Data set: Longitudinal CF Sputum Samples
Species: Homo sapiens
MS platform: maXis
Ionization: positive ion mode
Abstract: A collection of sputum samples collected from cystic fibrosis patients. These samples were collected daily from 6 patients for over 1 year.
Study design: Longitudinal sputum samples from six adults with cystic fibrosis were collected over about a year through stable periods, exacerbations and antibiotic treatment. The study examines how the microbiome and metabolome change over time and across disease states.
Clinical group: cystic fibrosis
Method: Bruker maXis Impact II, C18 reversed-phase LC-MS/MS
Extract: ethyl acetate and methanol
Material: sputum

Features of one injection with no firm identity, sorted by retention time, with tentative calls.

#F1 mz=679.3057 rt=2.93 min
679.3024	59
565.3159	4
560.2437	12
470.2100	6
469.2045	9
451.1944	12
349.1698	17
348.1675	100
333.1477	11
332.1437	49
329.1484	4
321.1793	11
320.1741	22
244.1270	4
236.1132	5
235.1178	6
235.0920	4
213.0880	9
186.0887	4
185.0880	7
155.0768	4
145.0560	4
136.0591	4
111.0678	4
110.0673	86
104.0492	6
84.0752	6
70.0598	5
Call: Tentative composition C29H43N8O11+. (p = 0.65).
Structure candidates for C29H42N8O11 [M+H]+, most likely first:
CC(C)C(NC(=O)C1CCC(=O)N1)C(=O)NC(Cc1cnc[nH]1)C(=O)N1CCCC1C(=O)NC(CC(=O)O)C(=O)NC(C(=O)O)C(C)O (in silico): 0.11
not listed: 0.89
Assigned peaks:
m/z 104.0492 C7H6N+
m/z 348.1675 C16H22N5O4+
m/z 679.3024 precursor

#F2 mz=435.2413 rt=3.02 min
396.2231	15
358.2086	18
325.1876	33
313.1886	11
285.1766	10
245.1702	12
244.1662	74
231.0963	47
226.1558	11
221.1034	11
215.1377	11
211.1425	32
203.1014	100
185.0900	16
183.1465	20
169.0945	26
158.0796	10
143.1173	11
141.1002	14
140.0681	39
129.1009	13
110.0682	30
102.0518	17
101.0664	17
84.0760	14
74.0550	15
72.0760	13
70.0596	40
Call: Probably not a sample metabolite as such: magnesium adduct ion, MgC15H38N3O8Na+. (p = 0.59)

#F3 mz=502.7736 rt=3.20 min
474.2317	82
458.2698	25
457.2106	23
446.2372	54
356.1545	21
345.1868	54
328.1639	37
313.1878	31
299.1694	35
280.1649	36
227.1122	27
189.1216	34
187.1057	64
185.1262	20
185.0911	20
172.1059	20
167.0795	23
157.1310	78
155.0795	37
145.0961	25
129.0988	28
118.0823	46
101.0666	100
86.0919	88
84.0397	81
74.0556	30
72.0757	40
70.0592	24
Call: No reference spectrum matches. Formula: undetermined. Fragments with one fitting formula: 145.0961 C6H13N2O2+.

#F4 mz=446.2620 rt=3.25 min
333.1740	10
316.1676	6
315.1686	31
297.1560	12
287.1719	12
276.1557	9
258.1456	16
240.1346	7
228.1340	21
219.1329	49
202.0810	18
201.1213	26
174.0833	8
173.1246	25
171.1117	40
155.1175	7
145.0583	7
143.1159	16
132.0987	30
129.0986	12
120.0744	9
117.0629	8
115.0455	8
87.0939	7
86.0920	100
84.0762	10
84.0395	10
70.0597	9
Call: Tentative composition C19H36N5O7+. (p = 0.69).
Assigned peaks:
m/z 155.1175 C8H15N2O+
m/z 202.0810 C7H12N3O4+
m/z 219.1329 C9H19N2O4+
m/z 228.1340 C10H18N3O3+
m/z 240.1346 C11H18N3O3+
m/z 258.1456 C11H20N3O4+ loss of C8H16N2O3
m/z 276.1557 C11H22N3O5+ loss of C8H14N2O2
m/z 287.1719 C12H23N4O4+ loss of C7H13NO3
m/z 297.1560 C13H21N4O4+ loss of C6H15NO3

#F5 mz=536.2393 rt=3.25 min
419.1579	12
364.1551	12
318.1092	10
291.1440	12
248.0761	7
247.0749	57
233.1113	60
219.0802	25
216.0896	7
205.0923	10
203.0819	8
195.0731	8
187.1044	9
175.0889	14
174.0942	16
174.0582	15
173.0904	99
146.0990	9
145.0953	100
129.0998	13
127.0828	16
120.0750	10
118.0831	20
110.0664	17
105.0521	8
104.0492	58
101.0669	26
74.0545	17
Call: Tentative composition C21H38N5O9S+. (p = 0.50).
Assigned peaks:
m/z 104.0492 C7H6N+
m/z 174.0582 C7H12NO2S+
m/z 195.0731 C4H11N4O5+
m/z 203.0819 C11H11N2O2+
m/z 205.0923 C6H13N4O4+
m/z 233.1113 C13H17N2S+
m/z 419.1579 C16H27N4O7S+ loss of C5H11NO2

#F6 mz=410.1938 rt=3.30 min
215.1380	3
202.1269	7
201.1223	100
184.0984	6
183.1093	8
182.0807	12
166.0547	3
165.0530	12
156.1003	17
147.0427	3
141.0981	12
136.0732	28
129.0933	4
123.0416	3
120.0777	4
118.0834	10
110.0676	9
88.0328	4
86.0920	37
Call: Likely formula C19H27N3O7 ([M+H]+, ion C19H28N3O7+). This scan alone may not settle the call. (p = 0.70).
Structure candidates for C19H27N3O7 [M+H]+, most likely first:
Asp-Leu-Tyr, CC(C)CC(NC(=O)C(N)CC(=O)O)C(=O)NC(Cc1ccc(O)cc1)C(=O)O: 0.11
Leu-Asp-Tyr, CC(C)CC(N)C(=O)NC(CC(=O)O)C(=O)NC(Cc1ccc(O)cc1)C(=O)O: 0.08
Asp-Ile-Tyr, CCC(C)C(NC(=O)C(N)CC(=O)O)C(=O)NC(Cc1ccc(O)cc1)C(=O)O: 0.08
Val-Glu-Tyr, CC(C)C(N)C(=O)NC(CCC(=O)O)C(=O)NC(Cc1ccc(O)cc1)C(=O)O: 0.03
Ile-Asp-Tyr, CCC(C)C(N)C(=O)NC(CC(=O)O)C(=O)NC(Cc1ccc(O)cc1)C(=O)O: 0.03
not listed: 0.67
Assigned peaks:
m/z 165.0530 C7H7N3O2+•
m/z 182.0807 C9H12NO3+
m/z 201.1223 C9H17N2O3+

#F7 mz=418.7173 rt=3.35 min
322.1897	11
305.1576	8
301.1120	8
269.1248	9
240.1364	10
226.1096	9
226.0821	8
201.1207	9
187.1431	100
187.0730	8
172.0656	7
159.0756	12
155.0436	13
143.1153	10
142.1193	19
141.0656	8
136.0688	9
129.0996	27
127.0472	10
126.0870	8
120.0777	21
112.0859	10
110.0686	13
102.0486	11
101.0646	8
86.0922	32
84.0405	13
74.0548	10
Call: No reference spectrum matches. Formula: undetermined. Fragments with one fitting formula: 159.0756 C6H11N2O3+, 141.0656 C6H9N2O2+.

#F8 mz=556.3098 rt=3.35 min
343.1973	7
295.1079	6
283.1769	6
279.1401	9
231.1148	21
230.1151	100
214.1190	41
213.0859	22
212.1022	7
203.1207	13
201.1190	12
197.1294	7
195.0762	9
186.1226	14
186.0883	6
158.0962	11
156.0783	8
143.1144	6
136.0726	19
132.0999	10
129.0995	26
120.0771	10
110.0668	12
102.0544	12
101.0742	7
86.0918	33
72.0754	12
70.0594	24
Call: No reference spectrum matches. Formula: undetermined. Fragments with one fitting formula: 158.0962 C11H12N+, 102.0544 C4H8NO2+.

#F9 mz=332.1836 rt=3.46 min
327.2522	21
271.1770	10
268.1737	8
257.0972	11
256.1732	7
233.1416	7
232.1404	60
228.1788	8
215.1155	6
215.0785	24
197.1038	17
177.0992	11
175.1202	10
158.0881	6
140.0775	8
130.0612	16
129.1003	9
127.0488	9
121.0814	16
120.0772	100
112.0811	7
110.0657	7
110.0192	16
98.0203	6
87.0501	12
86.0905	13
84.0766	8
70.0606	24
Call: Tentative composition C14H26N3O6+. The call may need more than this one scan. (p = 0.71).
Structure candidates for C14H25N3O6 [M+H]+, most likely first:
Ile-Ala-Glu, CCC(C)C(N)C(=O)NC(C)C(=O)NC(CCC(=O)O)C(=O)O: 0.17
Ala-Ile-Glu, CCC(C)C(NC(=O)C(C)N)C(=O)NC(CCC(=O)O)C(=O)O: 0.08
not listed: 0.75
Assigned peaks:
m/z 130.0612 C4H8N3O2+
m/z 197.1038 C10H15NO3+•
m/z 215.0785 C9H13NO5+•

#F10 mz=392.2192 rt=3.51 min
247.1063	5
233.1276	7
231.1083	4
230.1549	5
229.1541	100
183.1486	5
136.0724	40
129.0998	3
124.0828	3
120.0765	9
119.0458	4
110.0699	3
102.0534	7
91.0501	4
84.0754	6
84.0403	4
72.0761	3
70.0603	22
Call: [M+H]+ of C20H29N3O5; a weak lead is Tyr-Pro-Ile, CCC(C)C(NC(=O)C1CCCN1C(=O)C(N)Cc1ccc(O)cc1)C(=O)O or something close to it. (p = 0.52).
Structure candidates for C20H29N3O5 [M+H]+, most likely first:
Tyr-Pro-Ile, CCC(C)C(NC(=O)C1CCCN1C(=O)C(N)Cc1ccc(O)cc1)C(=O)O: 0.11
Tyr-Pro-Leu, CC(C)CC(NC(=O)C1CCCN1C(=O)C(N)Cc1ccc(O)cc1)C(=O)O: 0.09
not listed: 0.80
Assigned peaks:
m/z 136.0724 C3H10N3O3+
m/z 183.1486 C10H19N2O+
m/z 229.1541 C11H21N2O3+ loss of C9H9NO2
m/z 233.1276 C13H17N2O2+ loss of C7H13NO3
m/z 247.1063 C13H15N2O3+ loss of C7H15NO2

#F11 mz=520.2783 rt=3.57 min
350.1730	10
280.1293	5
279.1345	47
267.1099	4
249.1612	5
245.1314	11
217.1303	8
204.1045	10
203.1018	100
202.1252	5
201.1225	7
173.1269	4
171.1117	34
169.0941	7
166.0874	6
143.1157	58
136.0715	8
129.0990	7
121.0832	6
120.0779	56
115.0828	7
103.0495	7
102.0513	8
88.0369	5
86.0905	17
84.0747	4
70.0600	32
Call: Tentative composition C25H38N5O7+. (p = 0.71).
Assigned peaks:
m/z 103.0495 C3H7N2O2+
m/z 136.0715 C3H10N3O3+
m/z 201.1225 C9H17N2O3+
m/z 203.1018 C8H15N2O4+
m/z 217.1303 C8H17N4O3+
m/z 245.1314 C19H17+
m/z 279.1345 C14H19N2O4+
m/z 280.1293 C13H18N3O4+

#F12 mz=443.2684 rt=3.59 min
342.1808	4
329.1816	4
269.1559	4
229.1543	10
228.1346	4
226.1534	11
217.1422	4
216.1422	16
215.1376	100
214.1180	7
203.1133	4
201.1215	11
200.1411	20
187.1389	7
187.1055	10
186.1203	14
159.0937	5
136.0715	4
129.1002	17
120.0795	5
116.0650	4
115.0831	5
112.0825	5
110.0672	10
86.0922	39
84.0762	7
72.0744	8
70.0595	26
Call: Tentative composition C20H36N5O6+. The selected precursor is its M+1 isotope peak. (p = 0.72)

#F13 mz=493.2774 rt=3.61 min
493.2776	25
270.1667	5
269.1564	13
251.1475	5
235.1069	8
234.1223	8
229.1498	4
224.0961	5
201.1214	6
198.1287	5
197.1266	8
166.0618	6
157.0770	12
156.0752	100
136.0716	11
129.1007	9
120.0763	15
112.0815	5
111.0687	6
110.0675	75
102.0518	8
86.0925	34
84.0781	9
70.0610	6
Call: Tentative composition C23H37N6O6+. (p = 0.54).
Assigned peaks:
m/z 136.0716 C3H10N3O3+
m/z 166.0618 C7H8N3O2+
m/z 198.1287 C14H16N+
m/z 235.1069 C12H15N2O3+
m/z 269.1564 C7H21N6O5+
m/z 270.1667 C9H24N3O6+
m/z 493.2776 precursor

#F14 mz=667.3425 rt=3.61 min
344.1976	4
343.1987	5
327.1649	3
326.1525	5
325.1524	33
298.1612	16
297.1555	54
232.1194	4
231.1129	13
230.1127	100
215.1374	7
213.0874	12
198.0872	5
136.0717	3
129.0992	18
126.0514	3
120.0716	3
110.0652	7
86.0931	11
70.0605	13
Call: Tentative composition C29H47N8O10+. (p = 0.54).
Assigned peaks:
m/z 198.0872 C8H12N3O3+
m/z 230.1127 C9H16N3O4+
m/z 231.1129 C13H15N2O2+

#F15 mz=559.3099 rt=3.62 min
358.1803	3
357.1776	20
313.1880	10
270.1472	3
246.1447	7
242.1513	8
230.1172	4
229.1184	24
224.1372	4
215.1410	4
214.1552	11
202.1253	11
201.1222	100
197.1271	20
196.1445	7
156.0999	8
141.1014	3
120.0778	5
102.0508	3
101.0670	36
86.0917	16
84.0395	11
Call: Likely formula C24H42N6O9 ([M+H]+, ion C24H43N6O9+). (p = 0.78).
Structure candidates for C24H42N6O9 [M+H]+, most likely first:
CC(C)CC(NC(=O)C(N)CC(=O)O)C(=O)NC(CCC(N)=O)C(=O)NC(CC(C)C)C(=O)NC(C)C(=O)O (in silico): 0.10
not listed: 0.90
Assigned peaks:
m/z 196.1445 C10H18N3O+
m/z 214.1552 C10H20N3O2+
m/z 246.1447 C10H20N3O4+
m/z 313.1880 C14H25N4O4+
m/z 357.1776 C15H25N4O6+

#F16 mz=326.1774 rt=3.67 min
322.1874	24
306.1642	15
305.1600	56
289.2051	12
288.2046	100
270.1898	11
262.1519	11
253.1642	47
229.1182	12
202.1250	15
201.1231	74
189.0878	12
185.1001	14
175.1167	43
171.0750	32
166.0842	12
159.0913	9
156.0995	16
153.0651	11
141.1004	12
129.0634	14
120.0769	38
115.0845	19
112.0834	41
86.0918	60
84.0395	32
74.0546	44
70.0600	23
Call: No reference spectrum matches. Formula: undetermined.

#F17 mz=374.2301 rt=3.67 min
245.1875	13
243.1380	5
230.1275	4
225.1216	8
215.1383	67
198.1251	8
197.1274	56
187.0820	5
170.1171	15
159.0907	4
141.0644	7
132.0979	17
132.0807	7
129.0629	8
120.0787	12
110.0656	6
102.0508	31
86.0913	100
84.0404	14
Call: Likely formula C17H31N3O6 ([M+H]+, ion C17H32N3O6+). This scan alone may not settle the call. (p = 0.85).
Assigned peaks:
m/z 132.0807 C9H10N+
m/z 159.0907 C10H11N2+
m/z 170.1171 C9H16NO2+
m/z 197.1274 C10H17N2O2+ loss of C7H15NO4
m/z 215.1383 C10H19N2O3+ loss of C7H13NO3
m/z 243.1380 C16H19O2+ loss of CH13N3O4
m/z 245.1875 C15H23N3+•

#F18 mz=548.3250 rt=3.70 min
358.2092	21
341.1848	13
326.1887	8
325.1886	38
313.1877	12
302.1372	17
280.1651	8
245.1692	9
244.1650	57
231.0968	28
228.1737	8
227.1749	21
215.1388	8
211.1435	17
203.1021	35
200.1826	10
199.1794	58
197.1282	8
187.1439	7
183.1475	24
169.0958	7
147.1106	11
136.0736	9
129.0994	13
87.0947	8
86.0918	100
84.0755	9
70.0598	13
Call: Tentative composition C27H50NO8S+. The call may need more than this one scan. Some main peaks are unassigned, so the spectrum may be mixed.

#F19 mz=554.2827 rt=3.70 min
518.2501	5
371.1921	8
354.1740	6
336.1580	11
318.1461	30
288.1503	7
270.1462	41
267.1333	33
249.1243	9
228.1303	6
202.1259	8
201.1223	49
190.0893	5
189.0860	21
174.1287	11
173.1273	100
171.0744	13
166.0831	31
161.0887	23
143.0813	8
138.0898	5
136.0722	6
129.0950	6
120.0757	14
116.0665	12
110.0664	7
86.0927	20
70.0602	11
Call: Likely formula C25H39N5O9 ([M+H]+, ion C25H40N5O9+). (p = 0.87).
Structure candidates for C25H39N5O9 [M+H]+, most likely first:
CC(C)CC(NC(=O)C(N)CO)C(=O)NC(CO)C(=O)NC(C(=O)NC(Cc1ccccc1)C(=O)O)C(C)O (in silico): 0.07
CCC(C)C(NC(=O)C(N)CO)C(=O)NC(CO)C(=O)NC(C(=O)NC(Cc1ccccc1)C(=O)O)C(C)O (in silico): 0.04
not listed: 0.89
Assigned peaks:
m/z 136.0722 C3H10N3O3+
m/z 143.0813 C6H11N2O2+
m/z 171.0744 C5H9N5O2+•
m/z 189.0860 C7H13N2O4+
m/z 201.1223 C9H17N2O3+
m/z 228.1303 C5H18N5O5+
m/z 249.1243 C13H17N2O3+
m/z 267.1333 C13H19N2O4+
m/z 336.1580 C18H24O6+•
m/z 371.1921 C16H27N4O6+ loss of C9H13NO3
